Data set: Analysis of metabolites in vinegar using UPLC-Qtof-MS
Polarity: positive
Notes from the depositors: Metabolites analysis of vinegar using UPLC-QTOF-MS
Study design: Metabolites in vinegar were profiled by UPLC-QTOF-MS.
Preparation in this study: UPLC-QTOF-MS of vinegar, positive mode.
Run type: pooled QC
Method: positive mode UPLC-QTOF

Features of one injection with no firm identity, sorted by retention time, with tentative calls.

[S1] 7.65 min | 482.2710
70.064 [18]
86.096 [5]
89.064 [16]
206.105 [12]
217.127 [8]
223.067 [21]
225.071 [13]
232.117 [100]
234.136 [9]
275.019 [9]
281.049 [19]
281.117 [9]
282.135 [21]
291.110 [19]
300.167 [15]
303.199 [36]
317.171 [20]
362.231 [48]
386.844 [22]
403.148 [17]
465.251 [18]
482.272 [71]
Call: Fragments with one fitting formula: 86.096 C5H12N+, 70.064 C4H8N+. Possible markers: 70.064 (proline immonium).

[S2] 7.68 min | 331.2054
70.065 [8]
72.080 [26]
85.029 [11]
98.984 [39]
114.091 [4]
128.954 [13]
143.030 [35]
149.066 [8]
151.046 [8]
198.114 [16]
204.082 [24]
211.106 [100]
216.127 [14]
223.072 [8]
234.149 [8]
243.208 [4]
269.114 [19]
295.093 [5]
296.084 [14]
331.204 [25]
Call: Fragments with one fitting formula: 85.029 C4H5O2+, 72.080 C4H10N+, 70.065 C4H8N+.

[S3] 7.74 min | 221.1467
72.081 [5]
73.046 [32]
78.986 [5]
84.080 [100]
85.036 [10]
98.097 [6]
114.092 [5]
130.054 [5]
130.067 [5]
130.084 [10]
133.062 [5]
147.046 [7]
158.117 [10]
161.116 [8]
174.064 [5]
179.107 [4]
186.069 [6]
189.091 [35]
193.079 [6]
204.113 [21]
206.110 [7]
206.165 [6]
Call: Fragments with one fitting formula: 84.080 C5H10N+. Possible markers: 84.080 (lysine or pipecolate immonium).

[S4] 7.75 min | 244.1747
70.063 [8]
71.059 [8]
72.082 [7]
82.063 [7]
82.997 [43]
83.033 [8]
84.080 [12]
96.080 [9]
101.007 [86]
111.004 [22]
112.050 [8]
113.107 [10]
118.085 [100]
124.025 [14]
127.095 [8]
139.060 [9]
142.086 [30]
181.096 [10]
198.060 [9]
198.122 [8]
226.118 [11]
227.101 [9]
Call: The ion is C10H22N5O2+. Another ion of the same compound would help confirm this.

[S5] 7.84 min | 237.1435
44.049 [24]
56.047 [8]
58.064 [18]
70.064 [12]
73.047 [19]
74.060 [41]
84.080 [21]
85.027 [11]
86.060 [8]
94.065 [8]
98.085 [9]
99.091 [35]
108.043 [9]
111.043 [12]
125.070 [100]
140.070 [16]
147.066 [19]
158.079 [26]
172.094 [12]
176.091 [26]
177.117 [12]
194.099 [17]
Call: Fragments with one fitting formula: 99.091 C5H11N2+, 86.060 C4H8NO+, 84.080 C5H10N+, 74.060 C3H8NO+, 70.064 C4H8N+, 58.064 C3H8N+, 44.049 C2H6N+. Possible markers: 84.080 (lysine or pipecolate immonium). Tentative formulas, best first: C9H21N2O5+, score 0.20.

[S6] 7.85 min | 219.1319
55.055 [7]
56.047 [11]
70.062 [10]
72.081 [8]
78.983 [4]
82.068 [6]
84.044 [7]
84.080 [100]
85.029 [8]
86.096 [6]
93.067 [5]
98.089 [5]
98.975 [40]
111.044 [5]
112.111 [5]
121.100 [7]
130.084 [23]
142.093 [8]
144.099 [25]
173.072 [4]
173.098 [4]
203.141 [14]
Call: Best ion formula, uncertain: C9H19N2O4+.
Annotated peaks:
55.055 = C4H7+
72.081 = C4H10N+
84.044 = C4H6NO+
84.080 = C5H10N+
85.029 = C4H5O2+
86.096 = C5H12N+
111.044 = C6H7O2+
112.111 = C7H14N+
130.084 = C6H12NO2+

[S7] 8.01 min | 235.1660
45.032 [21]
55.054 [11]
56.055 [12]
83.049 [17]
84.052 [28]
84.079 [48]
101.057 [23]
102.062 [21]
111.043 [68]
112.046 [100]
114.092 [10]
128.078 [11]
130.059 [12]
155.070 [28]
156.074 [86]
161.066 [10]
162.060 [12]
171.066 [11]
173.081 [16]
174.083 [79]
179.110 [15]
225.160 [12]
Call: Fragments with one fitting formula: 84.079 C5H10N+, 55.054 C4H7+, 45.032 C2H5O+. Possible markers: 84.079 (lysine or pipecolate immonium).

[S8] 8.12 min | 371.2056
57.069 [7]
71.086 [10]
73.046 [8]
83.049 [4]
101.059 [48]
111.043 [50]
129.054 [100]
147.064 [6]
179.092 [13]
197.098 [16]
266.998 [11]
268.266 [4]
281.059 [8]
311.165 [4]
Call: Fragments with one fitting formula: 71.086 C5H11+, 57.069 C4H9+.

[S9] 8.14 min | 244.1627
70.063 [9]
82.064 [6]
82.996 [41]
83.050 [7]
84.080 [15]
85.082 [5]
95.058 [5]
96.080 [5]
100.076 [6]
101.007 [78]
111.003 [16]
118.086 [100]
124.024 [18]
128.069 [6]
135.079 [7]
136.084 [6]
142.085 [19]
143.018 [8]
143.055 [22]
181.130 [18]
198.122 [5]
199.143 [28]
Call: Precursor loses CH3NO to 199.143. Fragments with one fitting formula: 118.086 C5H12NO2+, 84.080 C5H10N+, 70.063 C4H8N+. Possible markers: 84.080 (lysine or pipecolate immonium).

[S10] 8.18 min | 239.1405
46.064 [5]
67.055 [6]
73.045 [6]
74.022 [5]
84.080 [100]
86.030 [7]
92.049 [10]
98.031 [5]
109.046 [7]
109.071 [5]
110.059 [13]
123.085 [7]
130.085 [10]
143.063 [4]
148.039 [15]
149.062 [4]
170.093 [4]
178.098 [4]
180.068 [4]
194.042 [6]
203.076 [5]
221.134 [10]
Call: Fragments with one fitting formula: 84.080 C5H10N+, 67.055 C5H7+. Possible markers: 84.080 (lysine or pipecolate immonium). Tentative formulas, best first: C12H19N2O3+, score 0.19.

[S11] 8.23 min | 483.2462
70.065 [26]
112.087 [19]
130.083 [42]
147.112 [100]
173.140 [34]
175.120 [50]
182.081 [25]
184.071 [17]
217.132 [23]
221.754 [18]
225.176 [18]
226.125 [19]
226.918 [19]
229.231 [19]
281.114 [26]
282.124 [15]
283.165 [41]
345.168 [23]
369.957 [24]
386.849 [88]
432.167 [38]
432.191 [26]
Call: Fragments with one fitting formula: 70.065 C4H8N+. Possible markers: 70.065 (proline immonium).

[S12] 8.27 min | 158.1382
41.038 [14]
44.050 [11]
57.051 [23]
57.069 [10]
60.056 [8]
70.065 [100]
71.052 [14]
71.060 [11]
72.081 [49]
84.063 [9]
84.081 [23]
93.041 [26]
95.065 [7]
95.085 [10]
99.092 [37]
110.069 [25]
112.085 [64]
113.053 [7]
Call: Tentatively Buformin, CCCCN=C(N)N=C(N)N (C6H15N5, [M+H]+).
Annotated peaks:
41.038 = C3H5+
44.050 = C2H6N+
70.065 = C4H8N+
71.060 = C3H7N2+
72.081 = C4H10N+
99.092 = C5H11N2+
112.085 = C5H10N3+
Candidates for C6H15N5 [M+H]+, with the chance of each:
Buformin, CCCCN=C(N)N=C(N)N: 0.55
something else: 0.45

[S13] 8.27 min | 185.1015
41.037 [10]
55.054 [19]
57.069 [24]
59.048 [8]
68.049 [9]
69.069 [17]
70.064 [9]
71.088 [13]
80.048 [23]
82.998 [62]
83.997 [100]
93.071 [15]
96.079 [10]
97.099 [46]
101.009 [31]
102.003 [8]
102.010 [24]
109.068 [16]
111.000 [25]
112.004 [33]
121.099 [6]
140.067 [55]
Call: Fragments with one fitting formula: 93.071 C7H9+, 70.064 C4H8N+, 41.037 C3H5+. Tentative formulas, best first: C7H13N4O2+, score 0.13.

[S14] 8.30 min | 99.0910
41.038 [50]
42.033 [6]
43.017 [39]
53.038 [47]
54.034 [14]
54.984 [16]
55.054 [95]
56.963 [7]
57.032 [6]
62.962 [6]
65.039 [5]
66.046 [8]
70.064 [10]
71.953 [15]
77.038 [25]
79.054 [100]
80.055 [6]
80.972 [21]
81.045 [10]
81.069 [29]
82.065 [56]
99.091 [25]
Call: The ion is C5H11N2+. Possibly formed in the source.
Annotated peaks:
41.038 = C3H5+
42.033 = C2H4N+
53.038 = C4H5+
54.034 = C3H4N+
55.054 = C4H7+
70.064 = C4H8N+
82.065 = C5H8N+
99.091 = C5H11N2+ precursor

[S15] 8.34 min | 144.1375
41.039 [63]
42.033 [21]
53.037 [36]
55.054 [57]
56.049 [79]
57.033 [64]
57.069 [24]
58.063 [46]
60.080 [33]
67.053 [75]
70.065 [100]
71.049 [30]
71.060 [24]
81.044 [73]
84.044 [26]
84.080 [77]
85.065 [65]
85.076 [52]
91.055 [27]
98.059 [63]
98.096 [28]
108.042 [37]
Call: C8H18NO+; most likely C8H17NO as [M+H]+. No structure assigned.
Annotated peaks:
41.039 = C3H5+
42.033 = C2H4N+
53.037 = C4H5+
55.054 = C4H7+
56.049 = C3H6N+
57.033 = C3H5O+
57.069 = C4H9+
58.063 = C3H8N+
60.080 = C3H10N+
67.053 = C5H7+
70.065 = C4H8N+
71.049 = C4H7O+
84.080 = C5H10N+
85.065 = C5H9O+
98.096 = C6H12N+

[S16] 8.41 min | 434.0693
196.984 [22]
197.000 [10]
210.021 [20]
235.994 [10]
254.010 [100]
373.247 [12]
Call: Precursor loses C6H12O6 to 254.010.

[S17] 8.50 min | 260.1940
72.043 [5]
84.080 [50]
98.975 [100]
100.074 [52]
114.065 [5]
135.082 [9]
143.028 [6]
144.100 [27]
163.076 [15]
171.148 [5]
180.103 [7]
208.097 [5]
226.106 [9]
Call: Fragments with one fitting formula: 84.080 C5H10N+, 72.043 C3H6NO+. Possible markers: 84.080 (lysine or pipecolate immonium).

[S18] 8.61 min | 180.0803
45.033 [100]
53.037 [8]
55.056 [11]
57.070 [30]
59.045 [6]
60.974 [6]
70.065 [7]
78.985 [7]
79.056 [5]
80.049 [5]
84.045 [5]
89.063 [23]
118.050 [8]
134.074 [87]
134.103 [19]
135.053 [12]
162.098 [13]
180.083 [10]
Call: Fragments with one fitting formula: 70.065 C4H8N+, 57.070 C4H9+, 45.033 C2H5O+. Tentative formulas, best first: C5H14N3O2S+, score 0.23.

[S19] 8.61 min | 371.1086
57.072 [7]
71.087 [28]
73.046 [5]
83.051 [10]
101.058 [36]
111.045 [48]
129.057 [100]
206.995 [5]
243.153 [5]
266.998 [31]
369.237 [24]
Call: Fragments with one fitting formula: 111.045 C6H7O2+. Tentative formulas, best first: C15H19N2O9+, score 0.08.

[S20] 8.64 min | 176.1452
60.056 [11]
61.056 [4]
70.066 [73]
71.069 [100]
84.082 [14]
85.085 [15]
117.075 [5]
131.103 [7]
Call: Fragments with one fitting formula: 84.082 C5H10N+, 70.066 C4H8N+. Possible markers: 70.066 (proline immonium).

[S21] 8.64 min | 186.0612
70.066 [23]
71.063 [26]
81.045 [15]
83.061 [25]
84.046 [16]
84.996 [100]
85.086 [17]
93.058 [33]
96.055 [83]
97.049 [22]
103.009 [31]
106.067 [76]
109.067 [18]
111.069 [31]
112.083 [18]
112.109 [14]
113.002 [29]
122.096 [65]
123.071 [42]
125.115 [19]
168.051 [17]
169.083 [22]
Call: Precursor loses H2O to 168.051. Fragments with one fitting formula: 70.066 C4H8N+. Possible markers: 70.066 (proline immonium).

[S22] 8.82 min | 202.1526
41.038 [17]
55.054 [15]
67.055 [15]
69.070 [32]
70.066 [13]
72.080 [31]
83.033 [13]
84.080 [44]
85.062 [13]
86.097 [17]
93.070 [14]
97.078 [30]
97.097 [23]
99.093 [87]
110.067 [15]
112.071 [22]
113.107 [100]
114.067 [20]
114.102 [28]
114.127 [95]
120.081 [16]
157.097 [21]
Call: Precursor loses C2H7N to 157.097. Fragments with one fitting formula: 114.127 C7H16N+, 113.107 C6H13N2+, 84.080 C5H10N+, 72.080 C4H10N+, 55.054 C4H7+, 41.038 C3H5+. Possible markers: 84.080 (lysine or pipecolate immonium). Tentative formulas, best first: C9H20N3O2+, score 0.37.
